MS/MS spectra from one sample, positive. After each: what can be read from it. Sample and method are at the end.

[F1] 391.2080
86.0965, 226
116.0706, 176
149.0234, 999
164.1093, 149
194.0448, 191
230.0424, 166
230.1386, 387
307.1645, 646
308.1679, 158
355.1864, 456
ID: Likely formula C17H30N2O8 ([M+H]+, ion C17H31N2O8+). Class: Carboxylic acids and derivatives. This scan alone may not settle the call. Eluted at 1.3 min.
Structure candidates for C17H30N2O8 [M+H]+, most likely first: CC(C)CC(NCC(=O)C(O)C(O)C(O)CO)C(=O)N1CCCC1C(=O)O (in silico): 0.12 | none of these: 0.88
Fragment ions: 86.0965: C5H12N+ | 116.0706: C5H10NO2+ | 149.0234: C8H5O3+ | 194.0448: C9H8NO4+ | 230.0424: C9H10O7+• | 230.1386: C11H20NO4+ | 307.1645: C16H23N2O4+ (CH8O4 lost) | 355.1864: C17H27N2O6+ (2 H2O lost)

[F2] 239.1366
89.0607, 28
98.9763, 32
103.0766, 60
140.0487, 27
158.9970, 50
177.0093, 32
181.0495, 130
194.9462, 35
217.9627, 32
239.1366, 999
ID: The ion is C10H20N2NaO3+. Another ion of the same compound would help confirm this. Eluted at 1.3 min.

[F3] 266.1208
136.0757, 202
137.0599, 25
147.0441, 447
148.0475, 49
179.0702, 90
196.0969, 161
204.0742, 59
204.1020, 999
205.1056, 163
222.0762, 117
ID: Likely formula C14H20NO2S ([M]+, ion C14H20NO2S+). Eluted at 1.3 min.
Structure candidates for C14H20NO2S [M]+, most likely first: C[S+](C)CCCNC(=O)C=Cc1ccc(O)cc1 (in silico): 0.24 | none of these: 0.76
Fragment ions: 136.0757: C8H10NO+ | 147.0441: C9H7O2+ | 204.1020: C12H14NO2+ (C2H6S lost)

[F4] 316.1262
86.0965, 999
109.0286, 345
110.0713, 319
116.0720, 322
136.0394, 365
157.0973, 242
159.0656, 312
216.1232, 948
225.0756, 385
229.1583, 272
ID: Fragments with one fitting formula: 86.0965 C5H12N+. Possible markers: 86.0965 (leucine or isoleucine immonium). Eluted at 1.3 min.

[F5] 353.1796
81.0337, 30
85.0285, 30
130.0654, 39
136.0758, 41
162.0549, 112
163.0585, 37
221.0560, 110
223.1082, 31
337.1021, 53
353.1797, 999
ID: Fragments with one fitting formula: 130.0654 C9H8N+, 85.0285 C4H5O2+. Possible markers: 130.0654 (indole methylene). Eluted at 1.3 min.

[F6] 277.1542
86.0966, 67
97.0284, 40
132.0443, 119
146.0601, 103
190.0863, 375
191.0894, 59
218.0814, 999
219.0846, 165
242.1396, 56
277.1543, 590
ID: Tentative composition C15H21N2O3+. Eluted at 1.3 min.
Structure candidates for C15H21N2O3 [M]+, most likely first: C[N+](C)(C)CCOC(=O)CC1C(=O)Nc2ccccc21 (in silico): 0.13 | none of these: 0.87
Fragment ions: 86.0966: C5H12N+ | 132.0443: C8H6NO+ | 146.0601: C9H8NO+ | 190.0863: C11H12NO2+ (C4H9NO lost) | 218.0814: C12H12NO3+ (C3H9N lost) | 277.1543: precursor

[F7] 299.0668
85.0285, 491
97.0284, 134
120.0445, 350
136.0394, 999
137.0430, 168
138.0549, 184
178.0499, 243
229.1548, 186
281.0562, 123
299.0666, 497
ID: Precursor loses H2O to 281.0562. Fragments with one fitting formula: 85.0285 C4H5O2+. Tentative formulas, best first: C10H16N2NaO5S+ (score 0.10, explains 88%). Eluted at 1.3 min.

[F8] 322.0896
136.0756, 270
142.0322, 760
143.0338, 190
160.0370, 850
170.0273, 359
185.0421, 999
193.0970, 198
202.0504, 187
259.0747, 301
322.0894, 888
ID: [M+Na]+ of C13H17NO7; a weak lead is anthraniloyl-O-glucose, Nc1ccccc1C(=O)OC1OC(CO)C(O)C(O)C1O or something close to it. Eluted at 1.3 min.
Structure candidates for C13H17NO7 [M+Na]+, most likely first: anthraniloyl-O-glucose, Nc1ccccc1C(=O)OC1OC(CO)C(O)C(O)C1O: 0.29 | O=C(Nc1ccccc1)OC1OC(CO)C(O)C(O)C1O: 0.05 | none of these: 0.66
Fragment ions: 136.0756: C8H10NO+ | 160.0370: C7H7NNaO2+ | 185.0421: C6H10NaO5+ | 202.0504: C11H8NO3+ | 322.0894: precursor

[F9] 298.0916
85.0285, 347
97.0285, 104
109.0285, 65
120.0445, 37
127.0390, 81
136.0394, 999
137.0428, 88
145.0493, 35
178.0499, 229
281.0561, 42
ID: Likely formula C13H15NO7 ([M+H]+, ion C13H16NO7+). Eluted at 1.4 min.
Structure candidates for C13H15NO7 [M+H]+, most likely first: O=c1oc2ccccc2n1C1OC(CO)C(O)C(O)C1O: 0.30 | O=C1OC2C(O)C(O)C(CO)OC2N1c1ccccc1O: 0.25 | none of these: 0.45
Fragment ions: 85.0285: C4H5O2+ | 97.0285: C5H5O2+ | 109.0285: C6H5O2+ | 127.0390: C6H7O3+ | 136.0394: C7H6NO2+ | 178.0499: C9H8NO3+

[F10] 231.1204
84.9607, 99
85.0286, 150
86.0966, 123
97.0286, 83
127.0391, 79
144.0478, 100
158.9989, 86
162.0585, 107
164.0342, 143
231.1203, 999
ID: Fragments with one fitting formula: 86.0966 C5H12N+. Possible markers: 86.0966 (leucine or isoleucine immonium). Eluted at 1.4 min.

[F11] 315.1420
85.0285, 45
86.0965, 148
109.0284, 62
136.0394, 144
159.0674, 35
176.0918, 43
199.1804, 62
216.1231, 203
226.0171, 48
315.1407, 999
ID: Fragments with one fitting formula: 86.0965 C5H12N+, 85.0285 C4H5O2+. Possible markers: 86.0965 (leucine or isoleucine immonium). Eluted at 1.4 min.

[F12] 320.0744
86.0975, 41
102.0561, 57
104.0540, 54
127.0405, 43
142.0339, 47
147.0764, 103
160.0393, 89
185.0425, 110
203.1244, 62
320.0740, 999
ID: The ion is C13H15NNaO7+. Another ion of the same compound would help confirm this. Eluted at 1.4 min.

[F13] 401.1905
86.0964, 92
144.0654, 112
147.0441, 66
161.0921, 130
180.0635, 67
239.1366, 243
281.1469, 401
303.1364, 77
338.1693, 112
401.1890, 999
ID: Precursor loses C6H10O5 to 239.1366. Fragments with one fitting formula: 161.0921 C6H13N2O3+, 144.0654 C6H10NO3+, 86.0964 C5H12N+. Possible markers: 86.0964 (leucine or isoleucine immonium). Eluted at 1.4 min.

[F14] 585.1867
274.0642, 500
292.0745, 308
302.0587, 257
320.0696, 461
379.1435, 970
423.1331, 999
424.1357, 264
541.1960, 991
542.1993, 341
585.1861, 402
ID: Precursor loses CO2 to 541.1960, C6H10O5 to 423.1331. Eluted at 1.4 min.

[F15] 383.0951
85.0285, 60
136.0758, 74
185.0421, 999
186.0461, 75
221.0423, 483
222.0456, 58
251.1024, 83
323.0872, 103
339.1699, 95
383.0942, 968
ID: Likely formula C15H20O10 ([M+Na]+, ion C15H20NaO10+). Eluted at 1.4 min.
Structure candidates for C15H20O10 [M+Na]+, most likely first: Benzoic acid + 1O, 2MeO, O-Hex, COc1cc(C(=O)OC2OC(CO)C(O)C(O)C2O)cc(OC)c1O: 0.07 | Glucosyringic acid, COc1cc(C(=O)O)cc(OC)c1OC1OC(CO)C(O)C(O)C1O: 0.05 | none of these: 0.88
Fragment ions: 85.0285: C4H5O2+ | 185.0421: C6H10NaO5+ | 221.0423: C9H10NaO5+ | 383.0942: precursor

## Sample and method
Organism or sample type: Zea mays
Mass spectrometer: Q-Exactive
Preparation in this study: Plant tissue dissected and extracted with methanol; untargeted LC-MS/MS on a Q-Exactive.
Extract: methanol
Treatment: untreated control
Material: corn plant tissue
Dataset: Corn-Bacillus Interaction V
Keywords: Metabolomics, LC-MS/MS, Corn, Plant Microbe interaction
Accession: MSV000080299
